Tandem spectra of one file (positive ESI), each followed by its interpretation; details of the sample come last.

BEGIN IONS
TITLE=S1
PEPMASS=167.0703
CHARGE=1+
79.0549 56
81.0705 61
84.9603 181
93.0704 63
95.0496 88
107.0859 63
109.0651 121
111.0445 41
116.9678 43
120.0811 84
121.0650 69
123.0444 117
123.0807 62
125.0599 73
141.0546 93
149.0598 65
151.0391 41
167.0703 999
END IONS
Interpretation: Precursor loses H2O to 149.0598, C2H2O to 125.0599, CH2O2 to 121.0650, C2H2O3 to 93.0704. Low-mass fragments fit 125.0599 C7H9O2+, 123.0444 C7H7O2+, 121.0650 C8H9O+, 109.0651 C7H9O+, 95.0496 C6H7O+. RT = 0.7 min

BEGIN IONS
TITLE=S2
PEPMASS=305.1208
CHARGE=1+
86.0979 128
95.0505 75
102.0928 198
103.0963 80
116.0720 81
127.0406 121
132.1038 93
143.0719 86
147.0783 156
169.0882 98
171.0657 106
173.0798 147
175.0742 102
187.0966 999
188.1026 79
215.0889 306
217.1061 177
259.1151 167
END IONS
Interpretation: Precursor loses CH2O2 to 259.1151, C5H8O4 to 173.0798. RT = 0.7 min

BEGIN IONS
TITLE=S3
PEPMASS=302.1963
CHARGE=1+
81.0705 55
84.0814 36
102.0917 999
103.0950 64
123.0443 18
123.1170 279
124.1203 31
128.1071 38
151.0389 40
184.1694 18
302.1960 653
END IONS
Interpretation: [M+H]+ of C15H27NO5; best candidate, uncertain: CC1(C)CC(OC(=O)CCC(=O)O)CC(C)(C)N1CCO. (p = 0.66). RT = 0.7 min.
Structure candidates for C15H27NO5 [M+H]+, most likely first: 66% CC1(C)CC(OC(=O)CCC(=O)O)CC(C)(C)N1CCO; 5% CC1(C)CC(O)CC(C)(C)N1CCOC(=O)CCC(=O)O; 4% CCON1C(C)(C)CC(OC(=O)CCC(=O)O)CC1(C)C; 3% CC(O)N1C(C)(C)CC(OC(=O)CCC(=O)O)CC1(C)C; 22% none of these

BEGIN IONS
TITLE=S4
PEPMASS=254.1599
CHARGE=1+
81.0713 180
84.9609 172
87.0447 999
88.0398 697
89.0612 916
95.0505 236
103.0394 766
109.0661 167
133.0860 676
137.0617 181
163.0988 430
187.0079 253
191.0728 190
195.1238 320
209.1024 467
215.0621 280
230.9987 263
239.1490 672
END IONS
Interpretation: Precursor loses C2H7N to 209.1024. Ion formula probably C10H24NO6+. (p = 0.77). RT = 0.8 min

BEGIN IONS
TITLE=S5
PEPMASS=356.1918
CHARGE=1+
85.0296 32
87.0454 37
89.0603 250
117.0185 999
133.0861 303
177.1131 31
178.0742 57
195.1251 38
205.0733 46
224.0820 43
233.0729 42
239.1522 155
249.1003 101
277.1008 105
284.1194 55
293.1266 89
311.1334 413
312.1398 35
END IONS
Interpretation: Ion formula probably C14H30NO9+. (p = 0.71). RT = 0.8 min

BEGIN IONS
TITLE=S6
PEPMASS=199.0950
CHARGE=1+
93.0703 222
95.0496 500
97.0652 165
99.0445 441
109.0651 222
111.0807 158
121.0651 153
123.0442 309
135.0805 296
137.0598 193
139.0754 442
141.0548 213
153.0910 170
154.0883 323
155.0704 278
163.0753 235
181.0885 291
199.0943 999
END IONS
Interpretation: Precursor loses 2 H2O to 163.0753, CH2O2 to 153.0910, C2H4O2 to 139.0754, CH2O2 + H2O to 135.0805. Low-mass fragments fit 155.0704 C8H11O3+, 135.0805 C9H11O+, 123.0442 C7H7O2+, 99.0445 C5H7O2+, 95.0496 C6H7O+. RT = 0.8 min

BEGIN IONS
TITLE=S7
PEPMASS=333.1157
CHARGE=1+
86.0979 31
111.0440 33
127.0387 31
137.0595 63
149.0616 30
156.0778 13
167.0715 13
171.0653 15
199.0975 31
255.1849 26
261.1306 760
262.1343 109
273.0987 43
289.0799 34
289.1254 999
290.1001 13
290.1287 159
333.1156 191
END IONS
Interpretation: Precursor loses CO2 to 289.1254. [M+Na]+ of C12H22O9; best candidate, uncertain: O=C(O)C(=O)OCCOCCOCCOCCOCCO. (p = 0.63). RT = 0.8 min.
Structure candidates for C12H22O9 [M+Na]+, most likely first: 63% O=C(O)C(=O)OCCOCCOCCOCCOCCO; 37% none of these

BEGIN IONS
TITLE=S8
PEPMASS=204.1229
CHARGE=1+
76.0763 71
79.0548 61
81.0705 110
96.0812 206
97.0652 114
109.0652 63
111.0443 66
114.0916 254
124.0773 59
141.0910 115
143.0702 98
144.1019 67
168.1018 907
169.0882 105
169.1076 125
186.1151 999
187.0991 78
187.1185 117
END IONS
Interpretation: Precursor loses 2 H2O to 168.1018. The ion is C9H18NO4+. (p = 0.99). RT = 0.8 min

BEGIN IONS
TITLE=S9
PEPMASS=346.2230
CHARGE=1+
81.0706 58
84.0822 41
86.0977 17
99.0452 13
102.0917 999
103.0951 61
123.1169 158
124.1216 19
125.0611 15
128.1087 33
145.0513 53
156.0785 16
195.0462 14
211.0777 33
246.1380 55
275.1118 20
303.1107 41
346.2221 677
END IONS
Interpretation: Ion formula probably C17H32NO6+. The call may need more than this one scan. (p = 0.57). RT = 0.8 min.
Structure candidates for C17H31NO6 [M+H]+, most likely first: 9% CC1(C)CC(O)CC(C)(C)N1CCOC(=O)CCC(=O)OCCO (in silico); 3% COC(=O)CC(OCCN1C(C)(C)CC(O)CC1(C)C)C(=O)OC; 88% none of these

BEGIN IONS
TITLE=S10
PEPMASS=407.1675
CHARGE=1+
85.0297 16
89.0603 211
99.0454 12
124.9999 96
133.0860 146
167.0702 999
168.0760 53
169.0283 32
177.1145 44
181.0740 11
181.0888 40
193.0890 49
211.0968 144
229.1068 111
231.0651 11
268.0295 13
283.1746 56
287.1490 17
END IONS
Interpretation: Likely formula C14H31O11P ([M+H]+, ion C14H32O11P+). (p = 0.71). RT = 0.8 min.
Structure candidates for C14H31O11P [M+H]+, most likely first: 20% O=P(O)(O)OCCOCCOCCOCCOCCOCCOCCO (in silico); 80% none of these

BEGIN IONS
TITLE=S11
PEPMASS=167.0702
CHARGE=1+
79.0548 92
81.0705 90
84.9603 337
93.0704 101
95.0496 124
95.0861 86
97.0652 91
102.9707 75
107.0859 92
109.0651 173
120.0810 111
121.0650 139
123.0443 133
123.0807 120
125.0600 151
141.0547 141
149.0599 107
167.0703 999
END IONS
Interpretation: Precursor loses H2O to 149.0599, C2H2O to 125.0600, CO2 to 123.0807, CH2O2 to 121.0650. Low-mass fragments fit 141.0547 C7H9O3+, 125.0600 C7H9O2+, 123.0443 C7H7O2+, 121.0650 C8H9O+, 109.0651 C7H9O+. RT = 0.8 min

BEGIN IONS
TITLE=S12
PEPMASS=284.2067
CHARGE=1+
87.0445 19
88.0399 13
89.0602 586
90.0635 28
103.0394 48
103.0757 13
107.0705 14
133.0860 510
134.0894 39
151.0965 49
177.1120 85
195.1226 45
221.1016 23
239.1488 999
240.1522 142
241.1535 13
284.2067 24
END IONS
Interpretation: Precursor loses C2H7N to 239.1488. [M+NH4]+ of C12H26O6; best candidate, uncertain: 3,6,9,12,15-Pentaoxaheptadecan-1-ol, CCOCCOCCOCCOCCOCCO. Likely class: Organooxygen compounds. (p = 0.55). RT = 0.8 min.
Structure candidates for C12H26O6 [M+NH4]+, most likely first: 55% 3,6,9,12,15-Pentaoxaheptadecan-1-ol, CCOCCOCCOCCOCCOCCO; 45% none of these

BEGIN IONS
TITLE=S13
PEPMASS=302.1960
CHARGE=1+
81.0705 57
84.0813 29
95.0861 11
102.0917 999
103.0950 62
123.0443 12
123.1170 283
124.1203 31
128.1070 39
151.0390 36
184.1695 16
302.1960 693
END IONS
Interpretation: [M+H]+ of C15H27NO5; best candidate, uncertain: CC1(C)CC(OC(=O)CCC(=O)O)CC(C)(C)N1CCO. (p = 0.66). RT = 0.8 min.
Structure candidates for C15H27NO5 [M+H]+, most likely first: 66% CC1(C)CC(OC(=O)CCC(=O)O)CC(C)(C)N1CCO; 5% CC1(C)CC(O)CC(C)(C)N1CCOC(=O)CCC(=O)O; 4% CCON1C(C)(C)CC(OC(=O)CCC(=O)O)CC1(C)C; 3% CC(O)N1C(C)(C)CC(OC(=O)CCC(=O)O)CC1(C)C; 22% none of these

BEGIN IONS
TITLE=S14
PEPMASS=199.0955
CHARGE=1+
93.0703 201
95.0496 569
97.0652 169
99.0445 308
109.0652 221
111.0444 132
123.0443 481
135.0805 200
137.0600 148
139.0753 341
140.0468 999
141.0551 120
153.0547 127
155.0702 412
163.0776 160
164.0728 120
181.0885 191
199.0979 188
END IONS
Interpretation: Precursor loses C2H6O to 153.0547, C2H4O2 to 139.0753, CH2O2 + H2O to 135.0805. Ion formula probably C10H15O4+. This scan alone may not settle the call. (p = 0.83). RT = 0.9 min

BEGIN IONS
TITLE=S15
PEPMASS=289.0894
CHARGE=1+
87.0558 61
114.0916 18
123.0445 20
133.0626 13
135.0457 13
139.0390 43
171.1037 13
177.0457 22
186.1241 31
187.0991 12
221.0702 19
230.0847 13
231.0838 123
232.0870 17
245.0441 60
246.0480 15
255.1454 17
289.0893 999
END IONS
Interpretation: Ion formula probably C10H18NaO8+. Another ion of the same compound would help confirm this. RT = 0.9 min

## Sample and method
Organism or sample type: Homo sapiens
Instrument: Q Exactive
Preparation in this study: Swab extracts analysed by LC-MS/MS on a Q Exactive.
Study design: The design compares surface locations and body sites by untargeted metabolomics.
Material: skin swab
Project: MS Human habitat Group 3
